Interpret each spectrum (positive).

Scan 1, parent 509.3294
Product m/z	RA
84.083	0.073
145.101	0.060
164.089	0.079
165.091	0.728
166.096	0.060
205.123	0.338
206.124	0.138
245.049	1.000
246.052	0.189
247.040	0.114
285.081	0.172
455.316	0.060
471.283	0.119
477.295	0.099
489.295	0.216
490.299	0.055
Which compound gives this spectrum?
C29H49O5S+; most likely C29H48O5S as [M+H]+. No structure assigned. It comes off at 6.6 min.

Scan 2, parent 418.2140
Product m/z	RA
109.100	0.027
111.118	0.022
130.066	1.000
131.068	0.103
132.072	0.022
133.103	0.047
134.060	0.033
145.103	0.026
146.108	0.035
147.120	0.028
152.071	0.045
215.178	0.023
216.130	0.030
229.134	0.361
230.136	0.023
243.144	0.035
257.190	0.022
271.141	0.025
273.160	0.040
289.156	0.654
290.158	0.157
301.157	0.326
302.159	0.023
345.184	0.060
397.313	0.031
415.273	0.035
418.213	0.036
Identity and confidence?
C25H28N3O3+; most likely C25H27N3O3 as [M+H]+. No structure assigned. Estimated probability 0.88. It comes off at 5.5 min.
Assigned peaks: m/z 130.066 C9H8N+; m/z 152.071 C8H10NO2+; m/z 229.134 C14H17N2O+; m/z 289.156 C16H21N2O3+; m/z 301.157 C20H19N3+•; m/z 418.213 C25H28N3O3+ (precursor)

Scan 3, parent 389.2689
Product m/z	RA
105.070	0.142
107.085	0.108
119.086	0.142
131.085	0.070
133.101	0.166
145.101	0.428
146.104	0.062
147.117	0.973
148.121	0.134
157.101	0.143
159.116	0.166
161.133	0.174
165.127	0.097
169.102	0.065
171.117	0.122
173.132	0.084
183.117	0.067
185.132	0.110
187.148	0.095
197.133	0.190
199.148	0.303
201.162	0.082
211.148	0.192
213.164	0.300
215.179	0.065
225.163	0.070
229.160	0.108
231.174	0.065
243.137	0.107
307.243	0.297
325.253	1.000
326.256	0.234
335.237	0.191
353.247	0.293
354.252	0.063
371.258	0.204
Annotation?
Tentatively 3,12-Diketocholanic acid, CC(CCC(=O)O)C1CCC2C3CCC4CC(=O)CCC4(C)C3CC(=O)C12C (C24H36O4, [M+H]+). Class: Steroids and steroid derivatives. Estimated probability 0.69. It comes off at 5.8 min.
Assigned peaks: m/z 105.070 C8H9+; m/z 107.085 C8H11+; m/z 119.086 C9H11+; m/z 131.085 C10H11+; m/z 133.101 C10H13+; m/z 145.101 C11H13+; m/z 147.117 C11H15+; m/z 157.101 C12H13+; m/z 159.116 C12H15+; m/z 161.133 C12H17+; m/z 165.127 C11H17O+; m/z 169.102 C13H13+; m/z 171.117 C13H15+; m/z 173.132 C13H17+; m/z 183.117 C14H15+; m/z 185.132 C14H17+; m/z 187.148 C14H19+; m/z 197.133 C15H17+; m/z 199.148 C15H19+; m/z 211.148 C16H19+; m/z 213.164 C16H21+; m/z 215.179 C16H23+; m/z 225.163 C17H21+; m/z 229.160 C16H21O+; m/z 231.174 C16H23O+; m/z 243.137 C16H19O2+; m/z 307.243 C23H31+ loss of CH6O4; m/z 325.253 C23H33O+ loss of CH2O2 + H2O; m/z 335.237 C24H31O+ loss of 3 H2O; m/z 353.247 C24H33O2+ loss of 2 H2O; m/z 371.258 C24H35O3+ loss of H2O
Structure candidates for C24H36O4 [M+H]+, most likely first: 0.69 3,12-Diketocholanic acid, CC(CCC(=O)O)C1CCC2C3CCC4CC(=O)CCC4(C)C3CC(=O)C12C; 0.03 7,12-Dioxo-5beta-cholan-24-oic acid, CC(CCC(=O)O)C1CCC2C3C(=O)CC4CCCCC4(C)C3CC(=O)C12C; 0.28 something else

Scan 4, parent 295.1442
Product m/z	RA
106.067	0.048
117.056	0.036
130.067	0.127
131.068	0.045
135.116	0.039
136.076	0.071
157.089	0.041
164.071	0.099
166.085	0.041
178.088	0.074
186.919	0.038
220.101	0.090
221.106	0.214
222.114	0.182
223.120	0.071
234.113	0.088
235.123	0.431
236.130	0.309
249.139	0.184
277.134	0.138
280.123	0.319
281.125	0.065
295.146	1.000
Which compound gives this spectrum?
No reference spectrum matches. No formula scored well. Neutral losses: H2O to 277.134, CH2O2 to 249.139, C2H4O2 to 235.123. It comes off at 5.1 min.

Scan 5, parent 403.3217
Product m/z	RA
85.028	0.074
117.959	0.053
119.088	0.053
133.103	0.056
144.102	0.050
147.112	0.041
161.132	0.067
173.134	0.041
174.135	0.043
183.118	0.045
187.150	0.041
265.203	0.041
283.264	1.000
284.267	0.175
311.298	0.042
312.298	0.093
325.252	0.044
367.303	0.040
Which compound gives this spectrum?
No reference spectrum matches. Candidate ion formulas, none certain: C26H43O3+ (score 0.39, explains 35%). By mass alone: 161.132 C12H17+, 85.028 C4H5O2+. It comes off at 6.8 min.

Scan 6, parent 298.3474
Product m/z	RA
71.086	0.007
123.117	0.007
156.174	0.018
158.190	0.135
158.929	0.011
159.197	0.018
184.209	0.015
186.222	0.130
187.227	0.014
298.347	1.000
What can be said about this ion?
Ion formula C20H44N+; adduct and structure open. Class: Organonitrogen compounds. This scan alone may not settle the call. Estimated probability 0.98. It comes off at 6.7 min.
Assigned peaks: m/z 71.086 C5H11+; m/z 158.190 C10H24N+; m/z 186.222 C12H28N+; m/z 298.347 C20H44N+ (precursor)

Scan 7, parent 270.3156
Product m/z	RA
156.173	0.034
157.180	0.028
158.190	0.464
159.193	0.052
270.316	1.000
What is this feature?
Likely Dimethyldioctylammonium, CCCCCCCC[N+](C)(C)CCCCCCCC (C18H40N, [M]+). Class: Organonitrogen compounds. Estimated probability 0.83. It comes off at 6.1 min.
Assigned peaks: m/z 158.190 C10H24N+; m/z 270.316 C18H40N+ (precursor)
Structure candidates for C18H40N [M]+, most likely first: 0.83 Dimethyldioctylammonium, CCCCCCCC[N+](C)(C)CCCCCCCC; 0.17 something else

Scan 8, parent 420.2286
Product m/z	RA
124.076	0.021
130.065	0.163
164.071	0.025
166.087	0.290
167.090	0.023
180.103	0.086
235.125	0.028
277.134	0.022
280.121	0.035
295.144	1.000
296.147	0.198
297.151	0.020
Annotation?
Ion formula probably C25H30N3O3+. Estimated probability 0.61. It comes off at 5.1 min.
Assigned peaks: m/z 130.065 C9H8N+; m/z 166.087 C9H12NO2+; m/z 180.103 C10H14NO2+; m/z 295.144 C18H19N2O2+

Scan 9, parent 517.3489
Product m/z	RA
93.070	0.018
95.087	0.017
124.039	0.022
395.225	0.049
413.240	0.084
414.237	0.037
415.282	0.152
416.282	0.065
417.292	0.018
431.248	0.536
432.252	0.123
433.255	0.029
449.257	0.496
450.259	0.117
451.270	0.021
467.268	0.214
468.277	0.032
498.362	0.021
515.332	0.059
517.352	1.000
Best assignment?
Ion formula probably C29H50NaO6+. Much of the strong signal is not assigned to this ion. It comes off at 6.0 min.

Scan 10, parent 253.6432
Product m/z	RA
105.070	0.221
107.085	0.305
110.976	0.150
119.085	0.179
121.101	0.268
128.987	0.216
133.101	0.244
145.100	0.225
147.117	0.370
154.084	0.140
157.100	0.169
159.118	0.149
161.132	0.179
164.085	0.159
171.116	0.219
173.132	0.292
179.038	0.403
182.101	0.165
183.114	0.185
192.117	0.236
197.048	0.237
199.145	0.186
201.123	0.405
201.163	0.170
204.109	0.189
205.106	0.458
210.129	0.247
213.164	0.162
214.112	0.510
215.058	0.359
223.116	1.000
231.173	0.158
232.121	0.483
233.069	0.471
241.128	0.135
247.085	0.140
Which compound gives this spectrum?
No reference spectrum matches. No formula scored well. It comes off at 5.8 min.

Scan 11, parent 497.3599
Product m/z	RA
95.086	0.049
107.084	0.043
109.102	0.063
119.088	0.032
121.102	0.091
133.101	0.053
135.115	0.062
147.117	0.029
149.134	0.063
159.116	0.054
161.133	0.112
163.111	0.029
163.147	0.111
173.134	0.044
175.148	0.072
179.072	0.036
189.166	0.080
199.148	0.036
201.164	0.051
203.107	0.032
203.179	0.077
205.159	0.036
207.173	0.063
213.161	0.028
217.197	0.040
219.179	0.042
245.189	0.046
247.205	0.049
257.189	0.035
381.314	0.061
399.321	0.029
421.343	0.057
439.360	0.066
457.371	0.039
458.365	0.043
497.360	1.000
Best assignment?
Ion formula probably C30H50NaO4+. Estimated probability 0.62. It comes off at 6.5 min.
Assigned peaks: m/z 95.086 C7H11+; m/z 109.102 C8H13+; m/z 121.102 C9H13+; m/z 133.101 C10H13+; m/z 147.117 C11H15+; m/z 161.133 C12H17+; m/z 163.111 C11H15O+; m/z 175.148 C13H19+; m/z 199.148 C15H19+; m/z 201.164 C15H21+; m/z 203.107 C13H15O2+; m/z 203.179 C15H23+; m/z 205.159 C14H21O+; m/z 245.189 C15H26NaO+; m/z 247.205 C17H27O+; m/z 257.189 C16H26NaO+; m/z 421.343 C28H46NaO+ loss of C2H4O3; m/z 497.360 C30H50NaO4+ (precursor)

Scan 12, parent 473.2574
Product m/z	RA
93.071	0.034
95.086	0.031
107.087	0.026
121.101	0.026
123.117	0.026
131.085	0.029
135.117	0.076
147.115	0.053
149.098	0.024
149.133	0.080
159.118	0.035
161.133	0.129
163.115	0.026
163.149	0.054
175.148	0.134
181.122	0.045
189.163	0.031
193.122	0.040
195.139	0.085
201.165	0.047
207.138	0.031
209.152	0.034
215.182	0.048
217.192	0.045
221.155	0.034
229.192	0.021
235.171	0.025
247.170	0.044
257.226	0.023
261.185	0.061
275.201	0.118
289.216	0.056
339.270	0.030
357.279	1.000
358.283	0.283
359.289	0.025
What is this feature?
Ion formula C24H41O7S+; adduct and structure open. It comes off at 5.3 min.

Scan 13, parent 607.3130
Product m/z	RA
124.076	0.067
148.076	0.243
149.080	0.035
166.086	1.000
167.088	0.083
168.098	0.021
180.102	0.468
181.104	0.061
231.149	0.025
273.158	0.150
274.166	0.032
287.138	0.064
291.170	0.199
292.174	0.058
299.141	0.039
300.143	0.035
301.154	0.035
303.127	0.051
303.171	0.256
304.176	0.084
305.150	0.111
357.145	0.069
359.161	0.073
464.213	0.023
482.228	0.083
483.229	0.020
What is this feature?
C33H43N4O7+; most likely C33H42N4O7 as [M+H]+. No structure assigned. Class: Tetrapyrroles and derivatives. Estimated probability 0.71. It comes off at 4.9 min.
Assigned peaks: m/z 124.076 C7H10NO+; m/z 148.076 C9H10NO+; m/z 166.086 C9H12NO2+; m/z 180.102 C10H14NO2+; m/z 291.170 C16H23N2O3+; m/z 303.171 C17H23N2O3+; m/z 305.150 C16H21N2O4+; m/z 357.145 C19H21N2O5+; m/z 359.161 C19H23N2O5+; m/z 482.228 C26H32N3O6+

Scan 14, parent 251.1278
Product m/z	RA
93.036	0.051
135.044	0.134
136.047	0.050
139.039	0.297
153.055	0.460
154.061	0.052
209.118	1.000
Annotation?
C14H19O4+; most likely C14H18O4 as [M+H]+. No structure assigned. Estimated probability 0.79. It comes off at 5.5 min.
Assigned peaks: m/z 135.044 C8H7O2+; m/z 139.039 C7H7O3+; m/z 153.055 C8H9O3+ loss of C6H10O; m/z 209.118 C12H17O3+ loss of C2H2O

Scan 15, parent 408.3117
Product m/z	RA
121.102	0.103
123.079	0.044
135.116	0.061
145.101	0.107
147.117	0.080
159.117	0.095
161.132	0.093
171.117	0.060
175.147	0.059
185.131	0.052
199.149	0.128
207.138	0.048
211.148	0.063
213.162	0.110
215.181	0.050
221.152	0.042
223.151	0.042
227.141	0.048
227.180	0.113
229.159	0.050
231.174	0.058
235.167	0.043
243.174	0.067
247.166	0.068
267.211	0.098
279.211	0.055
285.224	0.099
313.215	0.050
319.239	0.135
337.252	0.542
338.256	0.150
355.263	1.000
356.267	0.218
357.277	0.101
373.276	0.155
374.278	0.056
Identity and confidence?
Tentatively 7alpha-hydroxy-3-oxo-5beta-cholan-24-oate, CC(CCC(=O)O)C1CCC2C3C(O)CC4CC(=O)CCC4(C)C3CCC12C or a related isomer (C24H38O4, [M+NH4]+). Class: Steroids and steroid derivatives. This scan alone may not settle the call. Estimated probability 0.64. It comes off at 6.1 min.
Assigned peaks: m/z 121.102 C9H13+; m/z 135.116 C10H15+; m/z 145.101 C11H13+; m/z 147.117 C11H15+; m/z 159.117 C12H15+; m/z 161.132 C12H17+; m/z 171.117 C13H15+; m/z 175.147 C13H19+; m/z 199.149 C15H19+; m/z 207.138 C13H19O2+; m/z 211.148 C16H19+; m/z 231.174 C16H23O+; m/z 279.211 C21H27+; m/z 313.215 C21H29O2+ loss of C3H13NO2; m/z 337.252 C24H33O+ loss of H9NO3; m/z 355.263 C24H35O2+ loss of 2 H2O + NH3
Structure candidates for C24H38O4 [M+NH4]+, most likely first: 0.30 Apocholic acid, CC(CCC(=O)O)C1CCC2=C3CCC4CC(O)CCC4(C)C3CC(O)C21C; 0.10 7alpha-hydroxy-3-oxo-5beta-cholan-24-oate, CC(CCC(=O)O)C1CCC2C3C(O)CC4CC(=O)CCC4(C)C3CCC12C; 0.60 something else

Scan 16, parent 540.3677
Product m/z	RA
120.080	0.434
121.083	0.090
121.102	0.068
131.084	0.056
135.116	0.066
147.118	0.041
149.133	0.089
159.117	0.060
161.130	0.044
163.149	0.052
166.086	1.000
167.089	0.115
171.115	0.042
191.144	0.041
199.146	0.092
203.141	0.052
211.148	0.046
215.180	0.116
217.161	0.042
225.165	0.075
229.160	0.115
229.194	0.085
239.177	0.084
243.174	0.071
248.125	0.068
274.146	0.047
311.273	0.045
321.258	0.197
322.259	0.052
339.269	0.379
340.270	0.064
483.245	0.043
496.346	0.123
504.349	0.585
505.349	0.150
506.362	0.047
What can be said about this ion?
Likely Phe-DCA, CC(CCC(=O)NC(Cc1ccccc1)C(=O)O)C1CCC2C3CCC4CC(O)CCC4(C)C3CC(O)C12C (C33H49NO5, [M+H]+). Class: Steroids and steroid derivatives. Estimated probability 0.71. It comes off at 6.4 min.
Assigned peaks: m/z 120.080 C8H10N+ phenylalanine immonium; m/z 147.118 C11H15+; m/z 149.133 C11H17+; m/z 159.117 C12H15+; m/z 163.149 C12H19+; m/z 166.086 C9H12NO2+; m/z 211.148 C16H19+; m/z 215.180 C16H23+; m/z 243.174 C17H23O+; m/z 311.273 C23H35+; m/z 321.258 C24H33+; m/z 339.269 C24H35O+; m/z 504.349 C33H46NO3+ loss of 2 H2O
Structure candidates for C33H49NO5 [M+H]+, most likely first: 0.71 Phe-DCA, CC(CCC(=O)NC(Cc1ccccc1)C(=O)O)C1CCC2C3CCC4CC(O)CCC4(C)C3CC(O)C12C; 0.04 Phenylalanine conjugated chenodeoxycholic acid, CC(CCC(=O)NC(Cc1ccccc1)C(=O)O)C1CCC2C3C(O)CC4CC(O)CCC4(C)C3CCC12C; 0.25 something else

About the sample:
Sample origin: Acinonyx jubatus
Mass spectrometer: maXis
Health: healthy
Material: feces
Time: day 22 of diet change
Study: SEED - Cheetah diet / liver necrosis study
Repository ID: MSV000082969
